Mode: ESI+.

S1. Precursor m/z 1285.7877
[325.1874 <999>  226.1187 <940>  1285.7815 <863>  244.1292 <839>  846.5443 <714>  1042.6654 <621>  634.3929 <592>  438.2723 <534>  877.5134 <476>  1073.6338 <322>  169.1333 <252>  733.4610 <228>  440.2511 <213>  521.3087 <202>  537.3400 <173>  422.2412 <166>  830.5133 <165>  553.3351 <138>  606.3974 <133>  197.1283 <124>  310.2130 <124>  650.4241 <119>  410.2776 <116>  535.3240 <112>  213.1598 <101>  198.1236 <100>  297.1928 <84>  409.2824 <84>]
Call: Low-mass fragments fit 169.1333 C9H17N2O+. No confident formula. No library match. RT = 5.5 min

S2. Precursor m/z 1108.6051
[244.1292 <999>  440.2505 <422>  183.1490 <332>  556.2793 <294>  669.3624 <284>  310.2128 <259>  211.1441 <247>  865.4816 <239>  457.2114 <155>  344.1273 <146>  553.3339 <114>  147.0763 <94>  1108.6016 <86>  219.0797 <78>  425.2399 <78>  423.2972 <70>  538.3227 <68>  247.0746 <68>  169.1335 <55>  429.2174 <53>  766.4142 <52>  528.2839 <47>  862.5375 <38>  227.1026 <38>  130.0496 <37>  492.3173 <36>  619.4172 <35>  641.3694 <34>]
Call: Low-mass fragments fit 169.1335 C9H17N2O+, 147.0763 C5H11N2O3+. No confident formula. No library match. RT = 5.5 min

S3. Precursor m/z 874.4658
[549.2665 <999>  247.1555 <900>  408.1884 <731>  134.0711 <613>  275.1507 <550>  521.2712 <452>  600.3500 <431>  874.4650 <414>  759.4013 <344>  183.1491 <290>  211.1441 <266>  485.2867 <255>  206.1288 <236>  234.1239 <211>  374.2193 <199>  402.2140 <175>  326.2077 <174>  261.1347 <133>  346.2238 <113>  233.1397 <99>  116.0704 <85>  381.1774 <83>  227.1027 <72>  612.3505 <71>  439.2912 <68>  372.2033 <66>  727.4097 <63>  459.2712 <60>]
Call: Low-mass fragments fit 134.0711 C7H8N3+, 116.0704 C5H10NO2+. No confident formula. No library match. RT = 5.5 min

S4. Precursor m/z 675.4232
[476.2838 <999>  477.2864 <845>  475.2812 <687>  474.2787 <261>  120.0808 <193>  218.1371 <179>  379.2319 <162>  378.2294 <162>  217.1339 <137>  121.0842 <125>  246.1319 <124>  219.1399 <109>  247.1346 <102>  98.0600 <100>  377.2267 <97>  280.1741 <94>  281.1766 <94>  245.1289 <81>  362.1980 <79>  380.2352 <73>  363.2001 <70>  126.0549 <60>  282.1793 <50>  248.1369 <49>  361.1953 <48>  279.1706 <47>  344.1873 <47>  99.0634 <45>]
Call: Low-mass fragments fit 126.0549 C6H8NO2+, 120.0808 C8H10N+, 98.0600 C5H8NO+. Commonly read as 120.0808 (phenylalanine immonium), though other structures fit. No confident formula. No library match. RT = 5.5 min

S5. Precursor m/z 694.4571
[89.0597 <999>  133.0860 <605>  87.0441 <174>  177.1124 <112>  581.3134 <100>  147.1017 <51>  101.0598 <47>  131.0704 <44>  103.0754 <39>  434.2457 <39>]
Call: Fragments: 133.0860 C6H13O3+, 89.0597 C4H9O2+, 87.0441 C4H7O2+. Likely formula C31H64O15 ([M+NH4]+, ion C31H68NO15+). Estimated probability 0.85. RT = 5.5 min

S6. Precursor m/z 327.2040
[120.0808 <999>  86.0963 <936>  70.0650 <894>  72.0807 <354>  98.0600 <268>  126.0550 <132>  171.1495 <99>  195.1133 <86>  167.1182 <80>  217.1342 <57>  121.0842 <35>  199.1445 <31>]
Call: Low-mass fragments fit 171.1495 C9H19N2O+, 167.1182 C9H15N2O+, 126.0550 C6H8NO2+, 120.0808 C8H10N+, 98.0600 C5H8NO+, 86.0963 C5H12N+, 72.0807 C4H10N+, 70.0650 C4H8N+. Commonly read as 120.0808 (phenylalanine immonium), 86.0963 (leucine or isoleucine immonium), 70.0650 (proline immonium), though other structures fit. Ranked ion formulas (unconfirmed): C15H27N4O4+ (95% of fragment height). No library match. RT = 5.5 min

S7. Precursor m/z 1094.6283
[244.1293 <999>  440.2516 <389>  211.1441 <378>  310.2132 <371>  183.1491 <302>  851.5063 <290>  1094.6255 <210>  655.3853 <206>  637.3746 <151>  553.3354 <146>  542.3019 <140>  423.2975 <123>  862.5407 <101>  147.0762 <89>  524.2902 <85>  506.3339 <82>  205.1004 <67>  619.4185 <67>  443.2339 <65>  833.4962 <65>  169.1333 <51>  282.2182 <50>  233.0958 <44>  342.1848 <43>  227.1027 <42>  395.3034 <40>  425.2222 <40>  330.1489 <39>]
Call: Low-mass fragments fit 169.1333 C9H17N2O+, 147.0762 C5H11N2O3+. No confident formula. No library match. RT = 5.5 min

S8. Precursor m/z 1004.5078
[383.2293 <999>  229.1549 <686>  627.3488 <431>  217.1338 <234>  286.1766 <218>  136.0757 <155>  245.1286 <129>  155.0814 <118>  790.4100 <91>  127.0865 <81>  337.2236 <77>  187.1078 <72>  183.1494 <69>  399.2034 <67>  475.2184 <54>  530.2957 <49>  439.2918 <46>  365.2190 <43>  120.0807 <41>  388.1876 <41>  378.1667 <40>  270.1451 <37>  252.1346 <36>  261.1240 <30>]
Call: Low-mass fragments fit 155.0814 C7H11N2O2+, 136.0757 C8H10NO+, 127.0865 C6H11N2O+. Commonly read as 136.0757 (tyrosine immonium), though other structures fit. No confident formula. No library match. RT = 5.5 min

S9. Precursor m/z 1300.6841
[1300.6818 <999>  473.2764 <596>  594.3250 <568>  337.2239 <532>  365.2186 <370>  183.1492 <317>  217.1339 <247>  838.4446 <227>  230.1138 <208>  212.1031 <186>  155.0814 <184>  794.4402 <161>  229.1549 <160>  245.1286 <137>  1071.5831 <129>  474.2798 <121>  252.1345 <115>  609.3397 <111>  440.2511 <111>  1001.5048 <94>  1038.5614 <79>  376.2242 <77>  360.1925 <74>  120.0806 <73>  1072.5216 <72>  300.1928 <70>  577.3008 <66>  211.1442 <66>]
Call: Low-mass fragments fit 155.0814 C7H11N2O2+, 120.0806 C8H10N+. No confident formula. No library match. RT = 5.5 min

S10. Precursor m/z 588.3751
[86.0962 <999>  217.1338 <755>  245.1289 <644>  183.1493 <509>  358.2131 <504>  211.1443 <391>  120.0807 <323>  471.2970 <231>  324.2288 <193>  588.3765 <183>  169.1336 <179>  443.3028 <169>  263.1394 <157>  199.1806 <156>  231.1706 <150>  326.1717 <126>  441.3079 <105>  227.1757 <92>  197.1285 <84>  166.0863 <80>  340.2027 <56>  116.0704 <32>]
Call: Fragments: 245.1289 C14H17N2O2+, 217.1338 C13H17N2O+, 86.0962 C5H12N+. Tentatively CCC(C)C(NC(=O)C1CCCN1C(=O)C(N)Cc1ccccc1)C(=O)NC(CC(C)C)C(=O)NC(C(=O)O)C(C)C or a related isomer (C31H49N5O6, [M+H]+). Estimated probability 0.52. RT = 5.6 min.
Ranked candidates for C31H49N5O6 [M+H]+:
0.30 CCC(C)C(NC(=O)C(NC(=O)C1CCCN1C(=O)C(N)Cc1ccccc1)C(C)CC)C(=O)NC(C(=O)O)C(C)C
0.08 CCC(C)C(NC(=O)C1CCCN1C(=O)C(N)Cc1ccccc1)C(=O)NC(CC(C)C)C(=O)NC(C(=O)O)C(C)C
0.62 none of these

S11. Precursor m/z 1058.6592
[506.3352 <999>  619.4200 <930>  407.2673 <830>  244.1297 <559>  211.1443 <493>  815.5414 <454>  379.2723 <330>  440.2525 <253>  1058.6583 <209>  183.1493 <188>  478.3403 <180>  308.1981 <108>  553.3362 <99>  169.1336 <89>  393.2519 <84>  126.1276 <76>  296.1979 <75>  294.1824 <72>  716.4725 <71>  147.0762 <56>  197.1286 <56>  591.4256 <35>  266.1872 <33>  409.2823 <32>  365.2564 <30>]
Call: Low-mass fragments fit 169.1336 C9H17N2O+, 147.0762 C5H11N2O3+, 126.1276 C8H16N+. No confident formula. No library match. RT = 5.6 min

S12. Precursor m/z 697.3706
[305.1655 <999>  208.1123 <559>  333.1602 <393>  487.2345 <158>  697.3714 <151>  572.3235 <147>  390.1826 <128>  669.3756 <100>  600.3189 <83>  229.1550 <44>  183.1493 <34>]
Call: Neutral losses: CO to 669.3756. Ranked ion formulas (unconfirmed): C38H53N2O10+ (96% of fragment height). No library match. RT = 5.6 min

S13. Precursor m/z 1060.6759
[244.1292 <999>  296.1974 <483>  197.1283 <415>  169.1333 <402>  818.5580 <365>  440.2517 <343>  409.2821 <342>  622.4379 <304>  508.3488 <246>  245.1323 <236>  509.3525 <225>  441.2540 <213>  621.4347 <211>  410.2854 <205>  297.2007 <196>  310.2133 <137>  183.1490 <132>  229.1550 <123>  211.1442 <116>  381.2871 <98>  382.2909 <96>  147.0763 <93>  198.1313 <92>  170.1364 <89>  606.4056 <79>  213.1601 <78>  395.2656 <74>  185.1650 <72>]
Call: Low-mass fragments fit 169.1333 C9H17N2O+, 147.0763 C5H11N2O3+. No confident formula. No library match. RT = 5.6 min

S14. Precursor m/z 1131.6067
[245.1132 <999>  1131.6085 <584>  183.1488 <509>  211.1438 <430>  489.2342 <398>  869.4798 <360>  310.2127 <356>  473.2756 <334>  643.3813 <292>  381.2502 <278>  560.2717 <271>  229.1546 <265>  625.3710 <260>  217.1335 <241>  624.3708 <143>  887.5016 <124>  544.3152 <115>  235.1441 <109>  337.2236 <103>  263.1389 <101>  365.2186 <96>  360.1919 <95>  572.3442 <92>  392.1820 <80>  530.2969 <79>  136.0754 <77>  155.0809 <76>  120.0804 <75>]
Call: Low-mass fragments fit 136.0754 C8H10NO+, 120.0804 C8H10N+. No confident formula. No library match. RT = 5.6 min

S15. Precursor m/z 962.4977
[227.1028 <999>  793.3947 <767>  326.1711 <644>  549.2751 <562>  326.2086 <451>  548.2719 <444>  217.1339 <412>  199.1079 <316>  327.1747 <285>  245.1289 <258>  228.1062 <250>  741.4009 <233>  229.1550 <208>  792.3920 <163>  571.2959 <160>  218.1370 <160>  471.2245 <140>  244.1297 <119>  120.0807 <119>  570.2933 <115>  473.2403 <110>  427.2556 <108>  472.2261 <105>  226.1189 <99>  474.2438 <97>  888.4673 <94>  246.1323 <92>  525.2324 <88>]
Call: Main product ions: 245.1289 C14H17N2O2+, 227.1028 C10H15N2O4+, 217.1339 C13H17N2O+, 199.1079 C9H15N2O3+. Likely formula C48H67N9O12 ([M+H]+, ion C48H68N9O12+). Estimated probability 0.80. RT = 5.6 min.
Ranked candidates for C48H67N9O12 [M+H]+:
0.14 CC(NC(=O)C(N)C(C)C)C(=O)N1CCCC1C(=O)NC(Cc1ccccc1)C(=O)N1CCCC1C(=O)NC(CCC(=O)O)C(=O)NC(C(=O)NC(Cc1ccccc1)C(=O)NCC(=O)O)C(C)C (in silico)
0.86 none of these

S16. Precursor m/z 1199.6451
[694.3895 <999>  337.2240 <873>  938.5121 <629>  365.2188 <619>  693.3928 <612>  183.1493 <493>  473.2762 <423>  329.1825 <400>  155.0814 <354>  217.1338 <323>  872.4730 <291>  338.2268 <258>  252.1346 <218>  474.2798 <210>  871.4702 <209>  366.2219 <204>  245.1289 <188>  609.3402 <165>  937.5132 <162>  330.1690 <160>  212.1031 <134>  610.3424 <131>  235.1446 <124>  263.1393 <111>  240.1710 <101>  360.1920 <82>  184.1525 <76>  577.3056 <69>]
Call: Low-mass fragments fit 155.0814 C7H11N2O2+. No confident formula. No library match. RT = 5.6 min

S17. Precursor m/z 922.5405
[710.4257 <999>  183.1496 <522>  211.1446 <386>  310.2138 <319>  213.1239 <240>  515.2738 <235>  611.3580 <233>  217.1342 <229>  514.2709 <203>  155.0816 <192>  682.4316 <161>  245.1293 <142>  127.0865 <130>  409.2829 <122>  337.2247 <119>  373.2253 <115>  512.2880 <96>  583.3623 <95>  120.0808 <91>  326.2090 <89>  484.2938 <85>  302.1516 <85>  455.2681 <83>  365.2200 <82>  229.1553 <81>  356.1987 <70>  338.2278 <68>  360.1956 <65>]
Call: Assigned ions: 211.1446 C11H19N2O2+, 183.1496 C10H19N2O+. Ion formula probably C47H72N9O10+. Estimated probability 0.53. RT = 5.6 min

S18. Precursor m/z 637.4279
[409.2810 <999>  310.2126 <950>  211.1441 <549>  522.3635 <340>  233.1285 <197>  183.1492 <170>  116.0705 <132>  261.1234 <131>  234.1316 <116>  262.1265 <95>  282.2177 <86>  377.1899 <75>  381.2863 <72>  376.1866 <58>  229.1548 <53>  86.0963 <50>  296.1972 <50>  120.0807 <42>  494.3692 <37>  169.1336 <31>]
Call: Low-mass fragments fit 116.0705 C5H10NO2+, 86.0963 C5H12N+. No confident formula. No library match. RT = 5.6 min

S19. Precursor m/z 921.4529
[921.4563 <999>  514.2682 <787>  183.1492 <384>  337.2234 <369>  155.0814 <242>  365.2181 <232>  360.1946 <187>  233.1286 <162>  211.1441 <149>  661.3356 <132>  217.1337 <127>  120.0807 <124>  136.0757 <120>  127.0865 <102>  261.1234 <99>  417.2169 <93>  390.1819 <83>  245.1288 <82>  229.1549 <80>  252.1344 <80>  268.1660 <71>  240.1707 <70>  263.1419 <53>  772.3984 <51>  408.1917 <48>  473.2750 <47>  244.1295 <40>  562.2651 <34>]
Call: Low-mass fragments fit 155.0814 C7H11N2O2+, 136.0757 C8H10NO+, 127.0865 C6H11N2O+, 120.0807 C8H10N+. Commonly read as 136.0757 (tyrosine immonium), 120.0807 (phenylalanine immonium), though other structures fit. No confident formula. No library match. RT = 5.6 min

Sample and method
Organism or sample type: Escherichia coli
Mass spectrometer: Orbitrap ID-X
Study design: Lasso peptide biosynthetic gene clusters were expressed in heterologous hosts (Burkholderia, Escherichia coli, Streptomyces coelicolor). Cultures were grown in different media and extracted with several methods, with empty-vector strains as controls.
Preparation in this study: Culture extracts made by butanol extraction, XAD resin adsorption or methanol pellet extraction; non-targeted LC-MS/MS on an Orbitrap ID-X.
Sample: medium: LB; extract: XAD resin; method: Orbitrap ID-X LC-MS/MS
Data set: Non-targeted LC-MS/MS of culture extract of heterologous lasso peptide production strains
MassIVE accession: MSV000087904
